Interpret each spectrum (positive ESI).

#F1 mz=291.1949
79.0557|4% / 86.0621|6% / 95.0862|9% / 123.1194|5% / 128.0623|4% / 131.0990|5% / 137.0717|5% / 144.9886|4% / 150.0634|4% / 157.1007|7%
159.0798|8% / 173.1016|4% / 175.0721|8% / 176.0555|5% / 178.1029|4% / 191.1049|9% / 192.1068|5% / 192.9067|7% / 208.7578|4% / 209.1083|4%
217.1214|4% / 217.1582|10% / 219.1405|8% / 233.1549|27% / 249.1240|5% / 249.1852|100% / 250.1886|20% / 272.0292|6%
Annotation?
Ion formula probably C18H27O3+. RT = 389 s.
Assigned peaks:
  249.1852 C16H25O2+ (C2H2O lost)
  233.1549 C15H21O2+ (C3H6O lost)
  219.1405 C14H19O2+ (C4H8O lost)
  217.1582 C15H21O+ (C3H6O2 lost)
  217.1214 C14H17O2+ (C4H10O lost)
  191.1049 C12H15O2+
  159.0798 C11H11O+
  157.1007 C12H13+
  95.0862 C7H11+
  79.0557 C6H7+

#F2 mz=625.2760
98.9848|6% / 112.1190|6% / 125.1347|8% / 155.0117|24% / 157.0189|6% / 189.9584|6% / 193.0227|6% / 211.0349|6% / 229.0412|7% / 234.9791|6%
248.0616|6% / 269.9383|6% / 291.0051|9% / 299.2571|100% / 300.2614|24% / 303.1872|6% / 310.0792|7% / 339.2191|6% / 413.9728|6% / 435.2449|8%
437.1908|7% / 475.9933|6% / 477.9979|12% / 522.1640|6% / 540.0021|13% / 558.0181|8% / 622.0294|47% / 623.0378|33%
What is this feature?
C24H51O14P2+; most likely C24H50O14P2 as [M+H]+. No structure assigned. Much of the strong signal is not assigned to this ion. RT = 391 s

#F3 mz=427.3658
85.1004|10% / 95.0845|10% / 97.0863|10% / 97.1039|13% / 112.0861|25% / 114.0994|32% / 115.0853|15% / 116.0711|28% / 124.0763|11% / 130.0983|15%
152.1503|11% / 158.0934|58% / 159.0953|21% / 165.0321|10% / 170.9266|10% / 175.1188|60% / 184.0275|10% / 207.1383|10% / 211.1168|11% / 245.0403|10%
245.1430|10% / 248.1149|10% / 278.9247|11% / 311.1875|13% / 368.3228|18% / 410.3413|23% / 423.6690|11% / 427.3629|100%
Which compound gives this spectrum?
C23H47N4O3+; most likely C23H46N4O3 as [M+H]+. No structure assigned. RT = 394 s.
Assigned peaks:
  427.3629 C23H47N4O3+ (precursor)
  410.3413 C23H44N3O3+ (NH3 lost)
  211.1168 C9H15N4O2+
  207.1383 C13H19O2+
  175.1188 C6H15N4O2+
  158.0934 C6H12N3O2+
  130.0983 C5H12N3O+
  124.0763 C7H10NO+
  116.0711 C5H10NO2+
  115.0853 C5H11N2O+
  112.0861 C5H10N3+
  95.0845 C7H11+
  85.1004 C6H13+

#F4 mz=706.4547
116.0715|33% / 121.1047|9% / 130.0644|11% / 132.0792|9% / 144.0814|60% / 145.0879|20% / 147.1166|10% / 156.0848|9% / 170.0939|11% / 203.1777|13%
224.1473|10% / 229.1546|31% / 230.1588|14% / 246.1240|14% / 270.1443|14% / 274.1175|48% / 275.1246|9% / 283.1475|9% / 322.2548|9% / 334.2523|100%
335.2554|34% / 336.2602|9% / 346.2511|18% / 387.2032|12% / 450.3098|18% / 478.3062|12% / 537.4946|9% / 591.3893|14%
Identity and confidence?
Fragments with one fitting formula: 116.0715 C5H10NO2+. RT = 397 s

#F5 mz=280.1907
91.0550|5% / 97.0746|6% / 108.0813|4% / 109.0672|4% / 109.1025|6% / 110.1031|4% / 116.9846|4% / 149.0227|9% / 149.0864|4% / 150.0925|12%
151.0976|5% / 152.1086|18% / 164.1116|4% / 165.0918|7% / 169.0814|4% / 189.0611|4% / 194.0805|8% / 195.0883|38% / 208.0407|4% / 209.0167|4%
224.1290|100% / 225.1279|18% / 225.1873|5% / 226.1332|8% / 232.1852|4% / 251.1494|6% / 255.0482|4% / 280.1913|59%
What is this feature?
C16H26NO3+; most likely C16H25NO3 as [M+H]+. No structure assigned. RT = 399 s.
Assigned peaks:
  280.1913 C16H26NO3+ (precursor)
  225.1873 C14H25O2+ (C2HNO lost)
  224.1290 C12H18NO3+ (C4H8 lost)
  194.0805 C10H12NO3+ (C6H14 lost)
  165.0918 C10H13O2+
  152.1086 C9H14NO+
  150.0925 C9H12NO+
  149.0227 C8H5O3+
  109.1025 C8H13+
  108.0813 C7H10N+
  91.0550 C7H7+

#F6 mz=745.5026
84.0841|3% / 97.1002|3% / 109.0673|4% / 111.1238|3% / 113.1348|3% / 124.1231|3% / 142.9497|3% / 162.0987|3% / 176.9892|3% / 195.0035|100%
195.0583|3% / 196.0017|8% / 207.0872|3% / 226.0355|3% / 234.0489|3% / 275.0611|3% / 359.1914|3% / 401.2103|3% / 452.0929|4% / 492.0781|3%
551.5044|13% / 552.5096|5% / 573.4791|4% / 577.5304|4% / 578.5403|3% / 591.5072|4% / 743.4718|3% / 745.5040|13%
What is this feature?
Ion formula probably C38H75NaO10P+. RT = 446 s

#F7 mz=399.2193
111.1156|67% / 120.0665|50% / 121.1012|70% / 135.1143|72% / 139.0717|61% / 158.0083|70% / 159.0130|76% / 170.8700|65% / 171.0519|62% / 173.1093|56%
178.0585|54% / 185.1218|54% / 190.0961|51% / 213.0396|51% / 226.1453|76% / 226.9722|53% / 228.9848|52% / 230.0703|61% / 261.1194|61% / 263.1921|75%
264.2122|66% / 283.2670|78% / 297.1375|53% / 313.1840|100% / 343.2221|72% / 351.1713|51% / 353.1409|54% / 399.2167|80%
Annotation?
Ion formula probably C24H31O5+. A better scan would help confirm this. RT = 453 s

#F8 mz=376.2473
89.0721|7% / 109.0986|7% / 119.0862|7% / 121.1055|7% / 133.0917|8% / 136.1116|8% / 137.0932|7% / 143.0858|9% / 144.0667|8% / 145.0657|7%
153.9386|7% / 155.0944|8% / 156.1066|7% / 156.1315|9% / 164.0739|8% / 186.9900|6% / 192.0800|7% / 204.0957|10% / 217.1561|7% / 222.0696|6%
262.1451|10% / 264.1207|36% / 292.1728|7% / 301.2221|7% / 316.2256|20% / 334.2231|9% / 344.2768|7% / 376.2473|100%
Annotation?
Ion formula probably C22H34NO4+. RT = 461 s.
Assigned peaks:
  376.2473 C22H34NO4+ (precursor)
  316.2256 C20H30NO2+ (C2H4O2 lost)
  292.1728 C20H22NO+ (C2H12O3 lost)
  264.1207 C14H18NO4+
  262.1451 C15H20NO3+
  192.0800 C14H10N+
  145.0657 C10H9O+
  144.0667 C6H10NO3+
  143.0858 C11H11+
  136.1116 C9H14N+
  119.0862 C9H11+

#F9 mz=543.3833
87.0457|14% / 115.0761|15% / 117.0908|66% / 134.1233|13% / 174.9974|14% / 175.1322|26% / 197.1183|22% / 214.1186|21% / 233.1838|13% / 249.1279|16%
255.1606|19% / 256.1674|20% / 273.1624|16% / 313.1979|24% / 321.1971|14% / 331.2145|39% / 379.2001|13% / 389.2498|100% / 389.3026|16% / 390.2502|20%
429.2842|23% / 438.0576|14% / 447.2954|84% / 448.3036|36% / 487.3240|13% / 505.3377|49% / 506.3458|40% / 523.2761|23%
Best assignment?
Neutral losses: C4H8 to 487.3240. Fragments with one fitting formula: 87.0457 C4H7O2+. RT = 470 s

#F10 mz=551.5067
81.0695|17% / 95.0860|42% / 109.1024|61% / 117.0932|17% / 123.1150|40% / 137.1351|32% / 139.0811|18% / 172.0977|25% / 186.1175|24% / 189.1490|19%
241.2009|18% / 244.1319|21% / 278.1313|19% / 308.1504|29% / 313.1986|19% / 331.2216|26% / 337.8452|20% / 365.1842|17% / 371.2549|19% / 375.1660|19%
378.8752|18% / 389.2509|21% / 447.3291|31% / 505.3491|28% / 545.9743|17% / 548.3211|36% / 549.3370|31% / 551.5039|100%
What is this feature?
Fragments with one fitting formula: 109.1024 C8H13+. RT = 472 s

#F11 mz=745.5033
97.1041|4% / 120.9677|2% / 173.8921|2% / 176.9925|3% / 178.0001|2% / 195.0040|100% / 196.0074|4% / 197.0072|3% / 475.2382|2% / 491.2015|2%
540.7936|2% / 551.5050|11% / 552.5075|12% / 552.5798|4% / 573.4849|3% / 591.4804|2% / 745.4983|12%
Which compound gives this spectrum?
C38H75NaO10P+; most likely C38H75O10P as [M+Na]+. No structure assigned. RT = 479 s

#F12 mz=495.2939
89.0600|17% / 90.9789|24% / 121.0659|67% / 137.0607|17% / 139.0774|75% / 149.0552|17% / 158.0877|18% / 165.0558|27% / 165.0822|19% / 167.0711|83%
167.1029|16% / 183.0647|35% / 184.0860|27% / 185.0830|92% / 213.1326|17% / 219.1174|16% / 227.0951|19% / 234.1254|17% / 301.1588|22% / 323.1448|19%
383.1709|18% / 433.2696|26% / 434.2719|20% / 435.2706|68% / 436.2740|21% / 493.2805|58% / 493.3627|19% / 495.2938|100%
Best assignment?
Neutral losses: C2H4O2 to 435.2706. Fragments with one fitting formula: 89.0600 C4H9O2+. RT = 490 s

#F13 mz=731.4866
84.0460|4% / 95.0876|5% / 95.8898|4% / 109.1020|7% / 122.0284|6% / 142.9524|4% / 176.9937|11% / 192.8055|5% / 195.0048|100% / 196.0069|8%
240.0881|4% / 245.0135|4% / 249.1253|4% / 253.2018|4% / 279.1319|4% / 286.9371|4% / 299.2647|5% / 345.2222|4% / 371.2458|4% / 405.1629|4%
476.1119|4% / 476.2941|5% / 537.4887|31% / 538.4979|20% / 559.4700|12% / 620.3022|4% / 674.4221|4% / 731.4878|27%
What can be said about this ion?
Ion formula probably C37H73NaO10P+. RT = 492 s.
Assigned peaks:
  731.4878 C37H73NaO10P+ (precursor)
  109.1020 C8H13+

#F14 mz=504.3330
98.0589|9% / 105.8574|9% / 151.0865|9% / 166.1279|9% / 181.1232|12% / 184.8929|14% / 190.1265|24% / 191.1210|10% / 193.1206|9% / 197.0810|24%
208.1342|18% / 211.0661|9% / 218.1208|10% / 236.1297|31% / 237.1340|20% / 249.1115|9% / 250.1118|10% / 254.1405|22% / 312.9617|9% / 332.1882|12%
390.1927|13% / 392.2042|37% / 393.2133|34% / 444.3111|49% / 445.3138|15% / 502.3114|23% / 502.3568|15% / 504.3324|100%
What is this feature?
C27H47NNaO6+; most likely C27H47NO6 as [M+Na]+. No structure assigned. A better scan would help confirm this. RT = 508 s.
Assigned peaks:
  504.3324 C27H47NNaO6+ (precursor)
  392.2042 C19H31NNaO6+
  390.1927 C19H29NNaO6+
  254.1405 C13H20NO4+
  237.1340 C10H21O6+
  236.1297 C13H18NO3+
  208.1342 C12H18NO2+
  197.0810 C10H13O4+
  181.1232 C11H17O2+

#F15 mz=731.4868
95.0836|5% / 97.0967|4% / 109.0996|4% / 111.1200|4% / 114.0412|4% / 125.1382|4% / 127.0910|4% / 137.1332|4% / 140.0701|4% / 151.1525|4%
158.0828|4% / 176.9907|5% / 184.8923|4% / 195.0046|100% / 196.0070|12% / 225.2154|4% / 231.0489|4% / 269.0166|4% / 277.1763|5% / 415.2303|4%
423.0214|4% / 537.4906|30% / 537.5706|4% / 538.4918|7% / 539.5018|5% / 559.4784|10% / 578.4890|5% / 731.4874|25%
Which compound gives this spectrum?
Ion formula probably C37H73NaO10P+. RT = 508 s.
Assigned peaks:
  731.4874 C37H73NaO10P+ (precursor)
  559.4784 C36H63O4+
  277.1763 C15H26NaO3+

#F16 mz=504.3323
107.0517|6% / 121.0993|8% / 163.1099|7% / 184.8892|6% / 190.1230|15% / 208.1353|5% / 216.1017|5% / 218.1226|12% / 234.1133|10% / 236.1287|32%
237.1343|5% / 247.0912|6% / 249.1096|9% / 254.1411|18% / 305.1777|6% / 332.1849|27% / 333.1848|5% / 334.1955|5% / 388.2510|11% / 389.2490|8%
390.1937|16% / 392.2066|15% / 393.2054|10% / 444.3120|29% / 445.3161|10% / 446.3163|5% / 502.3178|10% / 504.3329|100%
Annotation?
Ion formula probably C27H47NNaO6+. RT = 511 s.
Assigned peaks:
  504.3329 C27H47NNaO6+ (precursor)
  392.2066 C19H31NNaO6+
  334.1955 C17H29NNaO4+
  332.1849 C17H27NNaO4+
  305.1777 C18H25O4+
  254.1411 C13H20NO4+
  234.1133 C13H16NO3+
  208.1353 C12H18NO2+
  190.1230 C12H16NO+
  163.1099 C9H16NaO+

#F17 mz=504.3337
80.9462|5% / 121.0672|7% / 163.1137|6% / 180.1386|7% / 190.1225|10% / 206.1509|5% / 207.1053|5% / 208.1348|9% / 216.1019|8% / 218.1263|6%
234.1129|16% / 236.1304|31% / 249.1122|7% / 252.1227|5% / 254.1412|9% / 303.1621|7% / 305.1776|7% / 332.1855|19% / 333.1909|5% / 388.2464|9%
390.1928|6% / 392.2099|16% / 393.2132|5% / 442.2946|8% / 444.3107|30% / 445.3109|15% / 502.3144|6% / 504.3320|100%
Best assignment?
Neutral losses: C2H4O2 to 444.3107. RT = 514 s

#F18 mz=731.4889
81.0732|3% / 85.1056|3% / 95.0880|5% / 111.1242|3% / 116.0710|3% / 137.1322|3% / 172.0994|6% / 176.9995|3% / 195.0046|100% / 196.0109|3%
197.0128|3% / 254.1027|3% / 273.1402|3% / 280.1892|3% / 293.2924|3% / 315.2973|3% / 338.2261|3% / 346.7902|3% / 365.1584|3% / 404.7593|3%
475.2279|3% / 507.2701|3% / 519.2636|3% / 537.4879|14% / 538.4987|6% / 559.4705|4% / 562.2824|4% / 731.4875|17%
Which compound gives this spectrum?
Ion formula probably C37H73NaO10P+. RT = 516 s

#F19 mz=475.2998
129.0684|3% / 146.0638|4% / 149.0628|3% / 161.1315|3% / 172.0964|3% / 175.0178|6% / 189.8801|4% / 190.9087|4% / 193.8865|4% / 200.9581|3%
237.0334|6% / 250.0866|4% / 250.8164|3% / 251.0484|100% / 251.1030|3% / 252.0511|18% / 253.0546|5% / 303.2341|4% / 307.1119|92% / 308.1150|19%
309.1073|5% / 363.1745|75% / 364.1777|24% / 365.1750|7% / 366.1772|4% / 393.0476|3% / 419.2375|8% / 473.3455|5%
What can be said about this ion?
Ion formula probably C28H44O4P+. RT = 517 s.
Assigned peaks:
  419.2375 C24H36O4P+ (C4H8 lost)
  363.1745 C20H28O4P+
  307.1119 C16H20O4P+

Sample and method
Source given for the study: environmental samples
Acquired on: maXis
Preparation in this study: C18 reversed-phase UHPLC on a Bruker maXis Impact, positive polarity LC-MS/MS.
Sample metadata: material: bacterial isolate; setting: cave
Study: Cave Bacteria Metabolic Profiling
